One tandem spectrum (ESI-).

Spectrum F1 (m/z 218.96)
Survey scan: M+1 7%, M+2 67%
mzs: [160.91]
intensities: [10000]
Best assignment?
Ion formula probably C8H5Cl2O3-. This scan alone may not settle the call. Retention time: 39.4 min. Energy setting: 35.

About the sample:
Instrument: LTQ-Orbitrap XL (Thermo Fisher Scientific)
This injection: blank injection
Study: Comparison of fruit metabolites among developmental stages of Jatropha curcas
